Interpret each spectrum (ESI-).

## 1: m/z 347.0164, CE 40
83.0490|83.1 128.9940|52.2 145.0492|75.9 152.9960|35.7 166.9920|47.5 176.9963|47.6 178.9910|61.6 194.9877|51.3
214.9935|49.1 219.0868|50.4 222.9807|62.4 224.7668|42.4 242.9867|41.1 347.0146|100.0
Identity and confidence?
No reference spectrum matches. Ranked ion formulas (unconfirmed): C15H11N2O4S2- (score 0.30, explains 90%). The spectrum may be mixed. It comes off at 335 s.

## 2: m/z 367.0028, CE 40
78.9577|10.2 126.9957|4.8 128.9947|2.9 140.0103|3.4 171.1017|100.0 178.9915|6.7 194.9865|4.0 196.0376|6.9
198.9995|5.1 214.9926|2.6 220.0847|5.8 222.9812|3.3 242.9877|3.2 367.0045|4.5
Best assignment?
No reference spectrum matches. Ranked ion formulas (unconfirmed): C9H13N4O6P2S- (score 0.15, explains 95%). It comes off at 336 s.

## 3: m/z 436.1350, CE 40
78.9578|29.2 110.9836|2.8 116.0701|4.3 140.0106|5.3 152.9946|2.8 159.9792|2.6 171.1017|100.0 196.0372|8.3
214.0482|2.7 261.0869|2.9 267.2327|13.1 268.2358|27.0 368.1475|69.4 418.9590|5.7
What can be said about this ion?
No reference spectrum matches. Ranked ion formulas (unconfirmed): C17H27NO10P- (score 0.43, explains 73%). It comes off at 337 s.

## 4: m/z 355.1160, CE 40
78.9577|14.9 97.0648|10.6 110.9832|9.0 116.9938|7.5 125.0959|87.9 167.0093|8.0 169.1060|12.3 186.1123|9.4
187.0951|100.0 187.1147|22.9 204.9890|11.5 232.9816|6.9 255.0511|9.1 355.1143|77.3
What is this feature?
Ion C13H24O9P-, likely [M-H]- of C13H25O9P; structure open. The spectrum may be mixed. It comes off at 337 s.

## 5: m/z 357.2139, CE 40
73.0394|16.7(C2H5N2O-) 78.9577|17.6 129.1018|8.8(C6H13N2O-) 130.0861|44.6(C6H12NO2-) 143.1177|20.4(C7H15N2O-) 171.1016|39.2(C9H15O3-) 188.9953|8.4 224.8597|10.0
226.1193|16.1(C10H16N3O3-) 241.0719|8.4 256.2043|21.4 324.9738|10.4 340.1884|8.9(C16H26N3O5- (NH3 lost)) 357.2141|100.0(precursor)
Best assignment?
Ion formula probably C16H29N4O5-. (p = 0.81) The spectrum may be mixed. It comes off at 338 s.
Structure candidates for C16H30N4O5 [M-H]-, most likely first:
- 13% CC(C)CC(NC(=O)CNC(=O)C(CC(C)C)NC(=O)CN)C(=O)O
- 87% none of these

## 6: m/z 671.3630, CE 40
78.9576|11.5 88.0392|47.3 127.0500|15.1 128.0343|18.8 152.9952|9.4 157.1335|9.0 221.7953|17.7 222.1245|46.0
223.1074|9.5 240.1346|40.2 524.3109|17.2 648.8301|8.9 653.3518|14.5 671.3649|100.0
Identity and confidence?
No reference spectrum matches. Formula: undetermined. Neutral losses: H2O to 653.3518. It comes off at 338 s.

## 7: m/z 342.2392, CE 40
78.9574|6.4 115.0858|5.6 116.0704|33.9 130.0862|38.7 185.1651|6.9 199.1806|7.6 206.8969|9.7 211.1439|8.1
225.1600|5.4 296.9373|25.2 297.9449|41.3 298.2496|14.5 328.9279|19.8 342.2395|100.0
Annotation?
Ion C17H32N3O4-, likely [M-H]- of C17H33N3O4; structure open. The spectrum may be mixed. It comes off at 338 s.

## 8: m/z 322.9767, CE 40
92.9944|59.6 142.9911|43.6 162.9983|20.8(C4H3F3NaO2-) 174.9552|19.7 178.9927|19.9(C4HF6O-) 187.0004|100.0 192.9886|95.6 199.0002|31.1
219.0079|24.0 219.9954|37.3 230.9858|20.9 254.9882|65.1 255.0507|37.0 258.9784|40.4(C6H2F6NaO3- (CHFO2 lost))
What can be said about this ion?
Ion formula probably C7H3F7NaO5-. Another ion of the same compound would help confirm this. (p = 0.68) The spectrum may be mixed. It comes off at 339 s.

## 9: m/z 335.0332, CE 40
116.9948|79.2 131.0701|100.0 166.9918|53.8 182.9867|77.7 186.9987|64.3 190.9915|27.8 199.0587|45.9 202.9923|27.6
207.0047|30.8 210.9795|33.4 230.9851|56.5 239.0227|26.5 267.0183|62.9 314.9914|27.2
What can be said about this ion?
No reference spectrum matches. Ranked ion formulas (unconfirmed): C14H11N2O6S- (score 0.33, explains 77%). The spectrum may be mixed. It comes off at 345 s.

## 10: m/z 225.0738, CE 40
68.9944|11.8(CH2NaO2-) 92.9944|29.8(C3H2NaO2-) 128.9947|14.4 140.9953|15.8 156.9898|19.7 157.0859|100.0(C8H13O3- (CHNaO2 lost)) 165.0547|14.0(C9H9O3- (H5NaO2 lost)) 176.9963|22.3
179.0679|13.2(C8H12NaO3- (CH2O2 lost)) 184.9846|13.0 185.0028|11.5 204.9899|51.2 208.9759|32.0 225.0748|12.8(precursor)
Identity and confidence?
Ion formula probably C9H14NaO5-. Another ion of the same compound would help confirm this. (p = 0.89) The spectrum may be mixed. It comes off at 345 s.

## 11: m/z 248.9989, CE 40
92.9946|4.3(C3F3-) 112.9844|100.0(C2F3O2-) 116.9944|10.5(C5F3-) 140.9947|6.1 161.0012|5.6 164.9960|5.4 165.0910|4.4 180.9903|4.2(C6HF4O2- (CH2F2O lost))
182.9865|9.1 188.9963|9.0(C5H2F5O2- (C2HFO lost)) 209.0041|8.2 228.9903|12.2(C7H2F5O3- (HF lost)) 229.0102|5.4 248.9982|17.4(precursor)
What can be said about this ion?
Ion formula probably C7H3F6O3-. Another ion of the same compound would help confirm this. (p = 0.73) The spectrum may be mixed. It comes off at 350 s.

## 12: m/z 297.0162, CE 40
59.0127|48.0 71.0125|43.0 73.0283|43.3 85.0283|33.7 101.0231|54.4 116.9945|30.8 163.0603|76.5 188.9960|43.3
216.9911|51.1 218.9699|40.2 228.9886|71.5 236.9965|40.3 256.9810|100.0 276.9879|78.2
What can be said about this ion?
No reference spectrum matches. Formula: undetermined. Neutral losses: C6H6 to 218.9699. The spectrum may be mixed. It comes off at 350 s.

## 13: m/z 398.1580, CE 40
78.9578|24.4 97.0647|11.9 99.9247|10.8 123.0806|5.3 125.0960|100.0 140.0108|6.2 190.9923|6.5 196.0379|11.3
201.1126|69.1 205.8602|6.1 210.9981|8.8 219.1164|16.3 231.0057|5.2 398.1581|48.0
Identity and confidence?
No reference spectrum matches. Ranked ion formulas (unconfirmed): C15H29NO9P- (score 0.70, explains 71%). Under C15H29NO9P-: assigned ions: 201.1126 C10H17O4-, 196.0379 C5H11NO5P-, 140.0108 C2H7NO4P-, 125.0960 C8H13O-, 123.0806 C8H11O-, 97.0647 C6H9O-, 78.9578 O3P-. It comes off at 350 s.

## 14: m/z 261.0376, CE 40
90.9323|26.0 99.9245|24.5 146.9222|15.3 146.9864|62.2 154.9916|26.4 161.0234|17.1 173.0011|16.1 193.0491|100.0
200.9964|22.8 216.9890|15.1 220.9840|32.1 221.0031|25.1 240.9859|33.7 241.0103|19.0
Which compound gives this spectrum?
Ion formula probably C11H10NaO6-. Another ion of the same compound would help confirm this. The spectrum may be mixed. It comes off at 353 s.

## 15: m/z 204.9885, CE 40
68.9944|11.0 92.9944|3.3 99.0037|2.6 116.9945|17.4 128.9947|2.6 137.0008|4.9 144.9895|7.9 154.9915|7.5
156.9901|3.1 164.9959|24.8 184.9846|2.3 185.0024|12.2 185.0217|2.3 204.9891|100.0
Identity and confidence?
Ion formula probably C6F7-. Another ion of the same compound would help confirm this. It comes off at 355 s.

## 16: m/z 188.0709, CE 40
60.9918|3.9 99.9246|4.4 115.9194|4.4 117.9978|5.7 118.9927|3.5 121.0283|44.8(C7H5O2- (C4H5N lost)) 125.0959|3.5 126.0993|21.4
140.9947|5.4 144.0807|36.2(C10H10N- (CO2 lost)) 162.0916|6.7 167.9951|6.7 168.9904|3.6 188.0709|100.0(precursor)
Identity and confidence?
Ion formula probably C11H10NO2-. (p = 0.72). It comes off at 357 s.

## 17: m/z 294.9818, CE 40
68.9944|18.7 140.9947|17.0 146.9863|25.8 159.0052|17.7 178.9921|30.1(C4HF6O-) 206.9866|28.8 214.9921|17.1 226.9921|28.4
230.9854|100.0(C5H2F6NaO2- (CHFO2 lost)) 234.9765|19.2 254.9832|53.0 266.9858|16.6(C5H3F7NaO3- (CO lost)) 274.9900|40.8 294.9814|34.2(precursor)
What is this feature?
Ion formula probably C6H3F7NaO4-. Another ion of the same compound would help confirm this. (p = 0.60) The spectrum may be mixed. It comes off at 362 s.

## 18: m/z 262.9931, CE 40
92.9277|4.0 92.9946|3.9 116.9944|5.2 128.9947|13.7 156.9896|7.4 166.9915|11.4(C6F5- (H3F2NaO2 lost)) 178.9914|7.0 194.9867|22.2(C4HF6O2- (C2H2FNa lost))
202.9920|27.8 214.9926|11.7(C4H2F7O2- (C2HNa lost)) 222.9806|14.2 222.9985|30.8(C6H2F7O- (HNaO lost)) 242.9842|100.0(C6H2F6NaO2- (HF lost)) 262.9935|41.3(precursor)
Annotation?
Ion formula probably C6H3F7NaO2-. Another ion of the same compound would help confirm this. (p = 0.75). It comes off at 369 s.

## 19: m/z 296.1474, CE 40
68.9945|18.3(CH2NaO2-) 112.9844|16.8(C2H2NaO4-) 140.9948|4.8 167.1431|12.9(C11H19O-) 190.9929|5.8 211.1333|20.0(C12H19O3- (CH4NNaO2 lost)) 228.1600|78.6(C12H22NO3- (CHNaO2 lost)) 228.9883|15.6
230.1165|4.7 248.9971|4.9 250.1422|100.0(C12H21NNaO3- (CH2O2 lost)) 255.9851|5.0 256.9821|25.5 276.9882|20.4
What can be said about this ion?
Ion formula probably C13H23NNaO5-. Another ion of the same compound would help confirm this. (p = 0.87). It comes off at 370 s.

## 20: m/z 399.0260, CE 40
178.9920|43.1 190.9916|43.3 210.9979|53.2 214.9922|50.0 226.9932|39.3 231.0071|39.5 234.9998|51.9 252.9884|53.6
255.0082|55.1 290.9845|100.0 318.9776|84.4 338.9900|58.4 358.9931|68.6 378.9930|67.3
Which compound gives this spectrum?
Likely metal adduct ion. (p = 0.55) The spectrum may be mixed. It comes off at 371 s.

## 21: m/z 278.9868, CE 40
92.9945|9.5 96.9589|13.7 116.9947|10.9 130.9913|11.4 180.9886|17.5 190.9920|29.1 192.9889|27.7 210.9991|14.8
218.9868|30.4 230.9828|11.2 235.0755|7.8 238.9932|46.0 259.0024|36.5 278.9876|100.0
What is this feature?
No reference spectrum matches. Formula: undetermined. The spectrum may be mixed. It comes off at 373 s.

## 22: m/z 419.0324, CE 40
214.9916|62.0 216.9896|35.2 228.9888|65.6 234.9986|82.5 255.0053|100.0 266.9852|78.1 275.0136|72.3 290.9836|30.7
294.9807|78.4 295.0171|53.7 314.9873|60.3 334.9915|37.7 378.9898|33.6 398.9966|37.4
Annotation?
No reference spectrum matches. Ranked ion formulas (unconfirmed): C13H15N4O8S2- (score 0.35, explains 88%). The spectrum may be mixed. It comes off at 374 s.

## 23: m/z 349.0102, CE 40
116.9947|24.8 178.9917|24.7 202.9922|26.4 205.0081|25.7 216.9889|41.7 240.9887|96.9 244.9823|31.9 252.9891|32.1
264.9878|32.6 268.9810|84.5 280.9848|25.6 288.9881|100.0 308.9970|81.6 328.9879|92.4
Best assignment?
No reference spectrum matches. Formula: undetermined. Neutral losses: C2H4O2 to 288.9881. The spectrum may be mixed. It comes off at 375 s.

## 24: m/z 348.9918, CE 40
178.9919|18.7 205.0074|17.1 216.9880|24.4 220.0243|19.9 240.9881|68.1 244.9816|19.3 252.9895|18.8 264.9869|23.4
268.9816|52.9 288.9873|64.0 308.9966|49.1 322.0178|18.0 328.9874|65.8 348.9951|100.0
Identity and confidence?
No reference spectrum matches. Formula: undetermined. The spectrum may be mixed. It comes off at 375 s.

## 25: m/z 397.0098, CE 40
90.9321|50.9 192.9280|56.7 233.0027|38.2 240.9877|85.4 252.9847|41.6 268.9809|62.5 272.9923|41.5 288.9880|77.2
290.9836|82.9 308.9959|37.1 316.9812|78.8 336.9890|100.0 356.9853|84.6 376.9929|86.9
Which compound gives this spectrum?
Likely metal adduct ion. (p = 0.56) The spectrum may be mixed. It comes off at 380 s.

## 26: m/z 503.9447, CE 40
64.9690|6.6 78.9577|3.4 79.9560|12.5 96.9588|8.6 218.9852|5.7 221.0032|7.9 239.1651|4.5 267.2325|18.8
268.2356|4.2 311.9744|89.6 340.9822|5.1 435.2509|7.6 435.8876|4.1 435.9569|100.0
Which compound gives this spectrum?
Likely inorganic or metal-containing ion. (p = 0.80). It comes off at 385 s.

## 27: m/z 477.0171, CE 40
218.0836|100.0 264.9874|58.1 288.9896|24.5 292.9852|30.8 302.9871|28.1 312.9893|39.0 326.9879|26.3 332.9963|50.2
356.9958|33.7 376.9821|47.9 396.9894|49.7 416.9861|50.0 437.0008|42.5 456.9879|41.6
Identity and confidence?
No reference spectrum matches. Ranked ion formulas (unconfirmed): C20H13BrF3N4O2- (score 0.16, explains 100%). The spectrum may be mixed. It comes off at 386 s.

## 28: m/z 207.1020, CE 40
81.0333|3.0(C5H5O-) 92.9944|2.6 103.9188|2.6 109.0282|10.3(C6H5O2- (C6H10O lost)) 116.9944|2.6 122.0360|5.9(C7H6O2-•) 150.0311|6.3(C8H6O3-•) 166.9919|2.9
177.0546|7.3(C10H9O3- (C2H6 lost)) 178.9917|1.7 179.1068|10.5(C11H15O2- (CO lost)) 186.9985|4.0 192.0783|9.8(C11H12O3-•) 207.1021|100.0(precursor)
What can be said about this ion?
Ion formula probably C12H15O3-. (p = 0.79). It comes off at 387 s.

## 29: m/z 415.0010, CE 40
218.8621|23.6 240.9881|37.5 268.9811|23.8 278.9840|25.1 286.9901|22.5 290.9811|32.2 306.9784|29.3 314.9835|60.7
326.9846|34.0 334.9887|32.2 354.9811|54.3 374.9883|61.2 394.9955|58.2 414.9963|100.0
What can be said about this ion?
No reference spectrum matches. Formula: undetermined. Neutral losses: HF to 394.9955, C2H4O2 to 354.9811. The spectrum may be mixed. It comes off at 392 s.

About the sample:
Species: Edwardsiella tarda
Mass spectrometer: Agilent 6470A
Strain: ATCC 15947
Medium: M9 minimal medium
Treatment: control (no arginine)
Material: Bacterial cells
Time: 5 h
This injection: sample source: Wild-type
Project: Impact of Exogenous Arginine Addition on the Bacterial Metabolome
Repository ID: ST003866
